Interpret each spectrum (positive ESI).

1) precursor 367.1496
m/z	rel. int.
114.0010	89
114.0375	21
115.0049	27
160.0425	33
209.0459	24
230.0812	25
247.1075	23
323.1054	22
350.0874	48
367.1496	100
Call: The ion is C17H23N2O7+. This scan alone may not settle the call. Retention time: 4.7 min.

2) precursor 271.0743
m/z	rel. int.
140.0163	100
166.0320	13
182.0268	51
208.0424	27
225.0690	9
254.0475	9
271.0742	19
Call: Likely 3-(Cystein-S-yl)paracetamol, CC(=O)Nc1ccc(O)c(SCC(N)C(=O)O)c1 (C11H14N2O4S, [M+H]+). Retention time: 4.7 min.
Peak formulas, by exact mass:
m/z 140.0163 C6H6NOS+
m/z 166.0320 C8H8NOS+
m/z 182.0268 C8H8NO2S+ (piece *Sc1cc(NC(C)=O)ccc1O)
m/z 208.0424 C10H10NO2S+
m/z 225.0690 C10H13N2O2S+
m/z 271.0742 C11H15N2O4S+ precursor
Ranked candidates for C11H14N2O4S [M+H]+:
0.75 3-(Cystein-S-yl)paracetamol, CC(=O)Nc1ccc(O)c(SCC(N)C(=O)O)c1
0.04 CC(=O)Nc1ccc(O)cc1SCC(N)C(=O)O
0.21 not listed

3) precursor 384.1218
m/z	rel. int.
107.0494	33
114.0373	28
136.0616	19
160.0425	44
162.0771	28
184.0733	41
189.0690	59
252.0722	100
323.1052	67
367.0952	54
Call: By mass alone: 107.0494 C7H7O+. No confident formula. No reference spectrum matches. Retention time: 4.7 min.

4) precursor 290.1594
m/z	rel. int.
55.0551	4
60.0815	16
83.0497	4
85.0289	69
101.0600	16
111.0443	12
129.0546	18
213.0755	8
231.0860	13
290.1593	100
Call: A weak lead: CAR 6:1;O2, C13H23NO6, [M+H]+. Retention time: 4.7 min.
Peak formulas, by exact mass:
m/z 55.0551 C4H7+
m/z 60.0815 C3H10N+
m/z 83.0497 C5H7O+
m/z 85.0289 C4H5O2+
m/z 101.0600 C5H9O2+
m/z 111.0443 C6H7O2+
m/z 129.0546 C6H9O3+
m/z 213.0755 C10H13O5+
m/z 231.0860 C10H15O6+
m/z 290.1593 C13H24NO6+ precursor

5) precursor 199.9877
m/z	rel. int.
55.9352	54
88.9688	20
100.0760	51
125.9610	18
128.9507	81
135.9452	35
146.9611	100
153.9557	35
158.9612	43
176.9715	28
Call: Likely inorganic or metal-containing ion. Retention time: 4.7 min.

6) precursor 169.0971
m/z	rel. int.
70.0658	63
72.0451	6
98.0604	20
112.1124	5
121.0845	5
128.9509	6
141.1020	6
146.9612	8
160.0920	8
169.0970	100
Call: Likely Cyclo(-Ala-Pro), CC1N=C(O)C2CCCN2C1=O (C8H12N2O2, [M+H]+). Retention time: 4.7 min.
Peak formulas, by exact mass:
m/z 70.0658 C4H8N+ pyrrolinium (proline/pyrrolidine immonium)
m/z 72.0451 C3H6NO+
m/z 98.0604 C5H8NO+
m/z 141.1020 C7H13N2O+
m/z 169.0970 C8H13N2O2+ precursor
Ranked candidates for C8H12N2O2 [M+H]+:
0.72 Cyclo(-Ala-Pro), CC1N=C(O)C2CCCN2C1=O
0.28 not listed

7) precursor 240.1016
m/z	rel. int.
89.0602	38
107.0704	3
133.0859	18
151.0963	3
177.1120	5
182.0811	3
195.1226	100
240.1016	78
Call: By mass alone: 133.0859 C6H13O3+, 89.0602 C4H9O2+. Often a marker: 133.0859 (polyethylene glycol unit), 89.0602 (polyethylene glycol unit); isomers are possible. No confident formula. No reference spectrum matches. Retention time: 4.7 min.

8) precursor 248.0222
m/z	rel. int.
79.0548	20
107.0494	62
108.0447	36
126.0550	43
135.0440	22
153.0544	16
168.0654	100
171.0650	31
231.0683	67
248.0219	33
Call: Ion C8H10NO6S+, likely [M+H]+ of C8H9NO6S; structure open. Retention time: 4.7 min.
Peak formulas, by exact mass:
m/z 79.0548 C6H7+
m/z 107.0494 C7H7O+
m/z 108.0447 C6H6NO+
m/z 126.0550 C6H8NO2+
m/z 135.0440 C8H7O2+
m/z 153.0544 C8H9O3+
m/z 168.0654 C8H10NO3+
m/z 248.0219 C8H10NO6S+ precursor
Ranked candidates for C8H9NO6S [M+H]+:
0.27 (5-acetamido-2-hydroxyphenyl) hydrogen sulfate, CC(=O)Nc1ccc(O)c(OS(=O)(=O)O)c1
0.04 CC(=O)Nc1ccc(OS(=O)(=O)O)c(O)c1 (in silico)
0.69 not listed

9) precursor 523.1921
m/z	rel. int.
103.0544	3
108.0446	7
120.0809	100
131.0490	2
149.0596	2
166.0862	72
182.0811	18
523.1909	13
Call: Ranked ion formulas (unconfirmed): C24H31N2O11+ 0.75. Assuming C24H31N2O11+: fragments: 182.0811 C9H12NO3+, 166.0862 C9H12NO2+, 120.0809 C8H10N+, 108.0446 C6H6NO+. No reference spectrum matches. Retention time: 4.7 min.

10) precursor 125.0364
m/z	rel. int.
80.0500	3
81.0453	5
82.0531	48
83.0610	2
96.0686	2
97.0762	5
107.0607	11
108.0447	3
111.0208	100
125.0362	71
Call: [M+H]+ of C3H9O3P; best candidate, uncertain: Dimethyl methylphosphonate, COP(C)(=O)OC. Retention time: 4.7 min.
Peak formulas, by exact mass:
m/z 111.0208 C2H8O3P+
m/z 125.0362 C3H10O3P+ precursor
Ranked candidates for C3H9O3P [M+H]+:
0.61 Dimethyl methylphosphonate, COP(C)(=O)OC
0.39 not listed

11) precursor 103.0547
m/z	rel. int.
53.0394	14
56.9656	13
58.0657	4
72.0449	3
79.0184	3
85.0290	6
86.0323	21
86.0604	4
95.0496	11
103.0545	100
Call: No confident formula. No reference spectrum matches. Retention time: 4.7 min.

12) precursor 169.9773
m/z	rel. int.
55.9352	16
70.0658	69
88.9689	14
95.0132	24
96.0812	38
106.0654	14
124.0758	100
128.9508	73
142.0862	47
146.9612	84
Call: Reads as iron adduct ion (FeC4H6N2O2+). Retention time: 4.8 min.

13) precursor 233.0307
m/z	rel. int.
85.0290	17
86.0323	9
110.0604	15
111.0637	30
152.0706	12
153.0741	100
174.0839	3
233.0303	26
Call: The ion is C8H10NO5S+. What was isolated is the M+1 isotope of that ion. Retention time: 4.8 min.

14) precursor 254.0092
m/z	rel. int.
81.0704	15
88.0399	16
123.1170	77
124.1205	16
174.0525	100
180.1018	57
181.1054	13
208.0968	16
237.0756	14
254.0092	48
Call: [M+Na]+ of C8H9NO5S: Paracetamol sulfate, CC(=O)Nc1ccc(OS(=O)(=O)O)cc1, or an isomer much like it. Retention time: 4.8 min.

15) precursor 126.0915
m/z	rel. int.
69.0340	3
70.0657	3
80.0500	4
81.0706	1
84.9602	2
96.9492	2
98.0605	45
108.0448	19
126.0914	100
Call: Tentative composition C7H12NO+. Possibly formed in the source. Retention time: 4.8 min.
Peak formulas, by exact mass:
m/z 69.0340 C4H5O+
m/z 70.0657 C4H8N+
m/z 80.0500 C5H6N+
m/z 98.0605 C5H8NO+
m/z 126.0914 C7H12NO+ precursor

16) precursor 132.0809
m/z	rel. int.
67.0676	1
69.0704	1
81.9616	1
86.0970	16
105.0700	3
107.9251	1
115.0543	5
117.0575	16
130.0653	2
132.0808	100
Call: The ion is C9H10N+. Class: Indoles and derivatives. Retention time: 4.8 min.
Peak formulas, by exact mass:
m/z 105.0700 C8H9+
m/z 115.0543 C9H7+
m/z 117.0575 C8H7N+•
m/z 132.0808 C9H10N+ precursor

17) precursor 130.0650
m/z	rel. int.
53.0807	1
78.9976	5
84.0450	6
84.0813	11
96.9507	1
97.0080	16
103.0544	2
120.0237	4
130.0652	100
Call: The ion is C9H8N+. Retention time: 4.8 min.

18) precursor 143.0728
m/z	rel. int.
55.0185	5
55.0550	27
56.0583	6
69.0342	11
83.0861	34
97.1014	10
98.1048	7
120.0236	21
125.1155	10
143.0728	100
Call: By mass alone: 83.0861 C6H11+, 69.0342 C4H5O+, 55.0185 C3H3O+. No confident formula. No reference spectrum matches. Retention time: 4.8 min.

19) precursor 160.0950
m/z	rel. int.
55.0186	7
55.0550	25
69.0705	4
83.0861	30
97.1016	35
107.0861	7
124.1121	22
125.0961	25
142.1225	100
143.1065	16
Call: The ion is C10H11N2+. What was isolated is the M+1 isotope of that ion. Retention time: 4.8 min.

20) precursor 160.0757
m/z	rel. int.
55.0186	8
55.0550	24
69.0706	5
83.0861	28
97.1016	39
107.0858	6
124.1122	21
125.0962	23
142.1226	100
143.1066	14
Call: The ion is C10H10NO+. This scan alone may not settle the call. Much of the strong signal is not assigned to this ion. Retention time: 4.8 min.

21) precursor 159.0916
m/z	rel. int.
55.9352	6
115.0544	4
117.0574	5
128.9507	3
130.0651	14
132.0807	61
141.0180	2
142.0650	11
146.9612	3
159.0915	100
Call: Ion C10H11N2+, likely [M+H]+ of C10H10N2; structure open. Retention time: 4.8 min.
Peak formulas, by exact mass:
m/z 115.0544 C9H7+
m/z 130.0651 C9H8N+
m/z 132.0807 C9H10N+
m/z 142.0650 C10H8N+
m/z 159.0915 C10H11N2+ precursor
Ranked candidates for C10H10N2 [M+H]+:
0.15 1,2,3,4-tetrahydropyrrolo[2,3-b]indole, c1ccc2c3c([nH]c2c1)NCC3
0.85 not listed

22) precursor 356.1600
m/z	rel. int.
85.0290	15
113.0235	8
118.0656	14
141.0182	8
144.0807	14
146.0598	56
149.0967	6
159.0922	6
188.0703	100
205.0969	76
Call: Tentative composition C19H22N3O4+. Retention time: 4.8 min.
Peak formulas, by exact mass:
m/z 85.0290 C4H5O2+
m/z 113.0235 C5H5O3+
m/z 118.0656 C8H8N+
m/z 141.0182 C6H5O4+
m/z 144.0807 C10H10N+
m/z 146.0598 C9H8NO+
m/z 149.0967 C10H13O+
m/z 159.0922 C10H11N2+
m/z 188.0703 C11H10NO2+
m/z 205.0969 C11H13N2O2+
Ranked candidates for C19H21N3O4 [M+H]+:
0.20 Cc1noc(C)c1CCC(=O)NC(Cc1c[nH]c2ccccc12)C(=O)O
0.04 Cc1ncc(CO)c(CNC(Cc2c[nH]c3ccccc23)C(=O)O)c1O
0.76 not listed

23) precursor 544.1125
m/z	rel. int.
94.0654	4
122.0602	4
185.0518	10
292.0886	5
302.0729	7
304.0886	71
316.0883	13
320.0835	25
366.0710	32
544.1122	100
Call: By mass alone: 122.0602 C7H8NO+, 94.0654 C6H8N+. No confident formula. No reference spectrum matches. Retention time: 4.9 min.

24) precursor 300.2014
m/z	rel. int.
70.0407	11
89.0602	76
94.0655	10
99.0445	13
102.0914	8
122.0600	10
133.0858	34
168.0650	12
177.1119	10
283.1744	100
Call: Tentative composition C12H30NO7+. Retention time: 4.9 min.
Peak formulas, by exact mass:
m/z 89.0602 C4H9O2+
m/z 99.0445 C5H7O2+
m/z 133.0858 C6H13O3+
Ranked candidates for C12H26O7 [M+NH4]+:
0.38 Hexaethylene glycol, OCCOCCOCCOCCOCCOCCO
0.05 COC(COCCOCCOCC(OC)OC)OC
0.57 not listed

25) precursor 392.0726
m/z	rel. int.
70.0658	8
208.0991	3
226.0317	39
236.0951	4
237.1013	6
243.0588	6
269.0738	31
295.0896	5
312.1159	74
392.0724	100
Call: Ion C17H18N3O4S2+, likely [M+H]+ of C17H17N3O4S2; structure open. Retention time: 4.9 min.

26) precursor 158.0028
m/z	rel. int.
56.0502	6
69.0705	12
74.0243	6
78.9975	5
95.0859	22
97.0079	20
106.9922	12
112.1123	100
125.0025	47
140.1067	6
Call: No confident formula. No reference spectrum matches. Retention time: 4.9 min.

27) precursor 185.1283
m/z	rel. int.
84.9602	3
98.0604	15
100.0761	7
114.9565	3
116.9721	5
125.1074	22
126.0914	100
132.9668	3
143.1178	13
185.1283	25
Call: [M+H]+ of C9H16N2O2; best candidate, uncertain: N-[3-(2-oxopyrrolidin-1-yl)propyl]acetamide, CC(=O)NCCCN1CCCC1=O. Retention time: 4.9 min.
Peak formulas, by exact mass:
m/z 98.0604 C5H8NO+
m/z 100.0761 C5H10NO+
m/z 125.1074 C7H13N2+
m/z 126.0914 C7H12NO+
m/z 143.1178 C7H15N2O+
m/z 185.1283 C9H17N2O2+ precursor
Ranked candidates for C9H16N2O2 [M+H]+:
0.66 N-[3-(2-oxopyrrolidin-1-yl)propyl]acetamide, CC(=O)NCCCN1CCCC1=O
0.34 not listed

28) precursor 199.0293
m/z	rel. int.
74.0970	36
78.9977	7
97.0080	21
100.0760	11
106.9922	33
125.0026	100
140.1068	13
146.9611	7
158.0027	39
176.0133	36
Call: No confident formula. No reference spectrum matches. Retention time: 4.9 min.

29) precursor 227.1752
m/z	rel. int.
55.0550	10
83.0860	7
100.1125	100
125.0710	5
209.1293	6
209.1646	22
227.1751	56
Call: [M+H]+ of C12H22N2O2; best candidate, uncertain: 1,8-diazacyclotetradecane-2,7-dione, O=C1CCCCC(=O)NCCCCCCN1. Retention time: 4.9 min.
Peak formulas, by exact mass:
m/z 55.0550 C4H7+
m/z 83.0860 C6H11+
m/z 100.1125 C6H14N+
m/z 125.0710 C6H9N2O+
m/z 209.1646 C12H21N2O+
m/z 227.1751 C12H23N2O2+ precursor
Ranked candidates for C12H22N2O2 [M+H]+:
0.63 1,8-diazacyclotetradecane-2,7-dione, O=C1CCCCC(=O)NCCCCCCN1
0.37 not listed

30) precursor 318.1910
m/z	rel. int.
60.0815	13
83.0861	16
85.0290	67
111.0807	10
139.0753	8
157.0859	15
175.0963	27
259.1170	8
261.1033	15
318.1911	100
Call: A weak lead: CAR 8:1;O2, C15H27NO6, [M+H]+. Retention time: 4.9 min.
Peak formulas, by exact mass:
m/z 60.0815 C3H10N+
m/z 83.0861 C6H11+
m/z 85.0290 C4H5O2+
m/z 111.0807 C7H11O+
m/z 139.0753 C8H11O2+
m/z 157.0859 C8H13O3+
m/z 175.0963 C8H15O4+
m/z 318.1911 C15H28NO6+ precursor

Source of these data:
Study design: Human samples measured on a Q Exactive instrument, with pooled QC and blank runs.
Run type: pooled QC
Method: Q Exactive
Study: data grenoble-08-06-2020-blabla
